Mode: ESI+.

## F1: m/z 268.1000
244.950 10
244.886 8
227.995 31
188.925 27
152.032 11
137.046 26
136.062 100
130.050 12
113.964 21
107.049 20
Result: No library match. No formula scored well. Fragments with one fitting formula: 130.050 C5H8NO3+. It comes off at 27 s.

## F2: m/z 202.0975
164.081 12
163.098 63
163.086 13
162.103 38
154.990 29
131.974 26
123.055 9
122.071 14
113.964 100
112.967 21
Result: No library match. No formula scored well. Fragments with one fitting formula: 162.103 C9H12N3+, 123.055 C6H7N2O+, 122.071 C6H8N3+. It comes off at 703 s.

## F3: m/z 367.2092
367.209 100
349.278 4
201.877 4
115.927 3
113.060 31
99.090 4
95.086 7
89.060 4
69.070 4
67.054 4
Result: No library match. Candidate ion formulas, none certain: C18H32NaO6+ 0.12. Fragments with one fitting formula: 113.060 C6H9O2+, 95.086 C7H11+, 89.060 C4H9O2+, 69.070 C5H9+, 67.054 C5H7+. It comes off at 404 s.

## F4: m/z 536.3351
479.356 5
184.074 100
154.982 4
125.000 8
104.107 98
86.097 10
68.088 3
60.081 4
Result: A weak lead: LPC 18:2;O, C26H50NO8P, [M+H]+. It comes off at 318 s.
Peaks:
  60.081: C3H10N+
  86.097: C5H12N+
  104.107: C5H14NO+
  125.000: C2H6O4P+
  184.074: C5H15NO4P+

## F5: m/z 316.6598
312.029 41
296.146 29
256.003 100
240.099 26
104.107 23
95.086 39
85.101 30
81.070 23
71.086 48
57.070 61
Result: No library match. No formula scored well. Fragments with one fitting formula: 104.107 C5H14NO+, 95.086 C7H11+, 85.101 C6H13+, 81.070 C6H9+, 71.086 C5H11+, 57.070 C4H9+. Commonly read as 104.107 (choline), though other structures fit. It comes off at 375 s.

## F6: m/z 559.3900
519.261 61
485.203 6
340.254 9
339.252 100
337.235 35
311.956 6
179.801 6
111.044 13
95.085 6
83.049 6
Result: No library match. No formula scored well. Fragments with one fitting formula: 111.044 C6H7O2+, 95.085 C7H11+, 83.049 C5H7O+. It comes off at 475 s.

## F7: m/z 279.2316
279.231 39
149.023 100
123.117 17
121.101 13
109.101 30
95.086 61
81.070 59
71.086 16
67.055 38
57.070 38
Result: The ion is C18H31O2+. Likely class: Fatty Acyls. It comes off at 405 s.
Peaks:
  57.070: C4H9+
  67.055: C5H7+
  71.086: C5H11+
  81.070: C6H9+
  95.086: C7H11+
  109.101: C8H13+
  121.101: C9H13+
  123.117: C9H15+
  279.231: C18H31O2+ precursor

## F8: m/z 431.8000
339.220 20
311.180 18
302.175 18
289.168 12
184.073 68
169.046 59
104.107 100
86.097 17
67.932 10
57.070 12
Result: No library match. No formula scored well. Fragments with one fitting formula: 104.107 C5H14NO+, 86.097 C5H12N+, 57.070 C4H9+. Commonly read as 104.107 (choline), though other structures fit. It comes off at 415 s.

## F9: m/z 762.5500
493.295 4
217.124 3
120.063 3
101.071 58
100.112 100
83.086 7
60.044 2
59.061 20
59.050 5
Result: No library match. No formula scored well. Fragments with one fitting formula: 101.071 C4H9N2O+, 100.112 C6H14N+, 83.086 C6H11+, 59.061 C2H7N2+. It comes off at 641 s.

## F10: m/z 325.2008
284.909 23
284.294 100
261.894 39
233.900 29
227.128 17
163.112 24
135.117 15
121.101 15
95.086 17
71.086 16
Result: Best ion formula, uncertain: C18H29O5+. This ion alone may not settle the call. Some main peaks are unassigned, so the spectrum may be mixed. It comes off at 552 s.

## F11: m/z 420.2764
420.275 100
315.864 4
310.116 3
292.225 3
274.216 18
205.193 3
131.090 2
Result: Best ion formula, uncertain: C24H38NO5+. A better scan would help confirm this. It comes off at 245 s.
Peaks:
  274.216: C18H28NO+
  420.275: C24H38NO5+ precursor

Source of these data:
Sample origin: Mus musculus
Acquired on: Q Exactive
Method: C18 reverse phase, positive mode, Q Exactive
Health: healthy
Material: serum
Strain: C57BL/6N
Extract: methanol-water (4:1)
Treatment: control (no sleep deprivation)
Project: ONR Primary - plasma
